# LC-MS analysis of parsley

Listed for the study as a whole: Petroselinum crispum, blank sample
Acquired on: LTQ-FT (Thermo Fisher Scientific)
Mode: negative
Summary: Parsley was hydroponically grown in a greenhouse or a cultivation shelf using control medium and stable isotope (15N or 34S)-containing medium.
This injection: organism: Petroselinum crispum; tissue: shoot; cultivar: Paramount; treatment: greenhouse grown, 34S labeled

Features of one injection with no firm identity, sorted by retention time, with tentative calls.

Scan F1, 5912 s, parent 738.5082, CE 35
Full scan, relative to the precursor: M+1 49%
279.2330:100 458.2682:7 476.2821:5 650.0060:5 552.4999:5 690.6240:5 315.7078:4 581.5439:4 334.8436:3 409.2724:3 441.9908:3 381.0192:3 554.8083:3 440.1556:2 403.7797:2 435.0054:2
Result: Ion C41H73NO8P-, likely [M-H]- of C41H74NO8P; structure open. Class: Glycerophospholipids. Confidence 0.96.
Fragment ions: 552.4999 = C34H66NO4-; 458.2682 = C23H41NO6P-; 279.2330 = C18H31O2-

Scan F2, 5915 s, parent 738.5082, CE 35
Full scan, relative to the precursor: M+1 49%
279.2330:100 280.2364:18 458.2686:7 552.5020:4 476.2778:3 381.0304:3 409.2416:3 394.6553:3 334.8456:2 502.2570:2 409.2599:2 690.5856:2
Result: Ion C41H73NO8P-, likely [M-H]- of C41H74NO8P; structure open. Class: Glycerophospholipids. Confidence 0.95.
Fragment ions: 552.5020 = C34H66NO4-; 458.2686 = C23H41NO6P-; 279.2330 = C18H31O2-

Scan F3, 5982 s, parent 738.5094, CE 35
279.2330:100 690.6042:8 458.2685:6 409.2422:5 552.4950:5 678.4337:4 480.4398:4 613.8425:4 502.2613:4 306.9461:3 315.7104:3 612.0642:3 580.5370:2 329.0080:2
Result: Ion C41H73NO8P-, likely [M-H]- of C41H74NO8P; structure open. Class: Glycerophospholipids. Confidence 0.77.
Fragment ions: 458.2685 = C23H41NO6P-; 279.2330 = C18H31O2-

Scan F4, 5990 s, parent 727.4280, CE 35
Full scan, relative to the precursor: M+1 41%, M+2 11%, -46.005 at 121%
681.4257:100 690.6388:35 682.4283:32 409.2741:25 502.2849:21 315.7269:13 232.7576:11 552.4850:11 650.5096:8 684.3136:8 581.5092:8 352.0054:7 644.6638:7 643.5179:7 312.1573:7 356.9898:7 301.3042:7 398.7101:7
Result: Best ion formula, uncertain: C38H63O13-.

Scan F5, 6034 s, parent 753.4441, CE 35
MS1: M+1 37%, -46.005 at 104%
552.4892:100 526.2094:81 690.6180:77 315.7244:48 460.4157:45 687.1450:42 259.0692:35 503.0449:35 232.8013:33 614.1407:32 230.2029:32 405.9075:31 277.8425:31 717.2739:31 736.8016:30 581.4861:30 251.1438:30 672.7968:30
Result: Best ion formula, uncertain: C40H65O13-. A better scan would help confirm this. Much of the strong signal is not assigned to this ion.

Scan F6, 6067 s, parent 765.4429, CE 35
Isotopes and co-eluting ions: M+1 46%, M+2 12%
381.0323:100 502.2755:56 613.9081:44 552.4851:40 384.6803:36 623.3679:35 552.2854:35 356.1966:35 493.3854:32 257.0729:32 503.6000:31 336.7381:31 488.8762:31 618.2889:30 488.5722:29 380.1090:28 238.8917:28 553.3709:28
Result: Best ion formula, uncertain: C41H65O13-. A better scan would help confirm this. Much of the strong signal is not assigned to this ion.
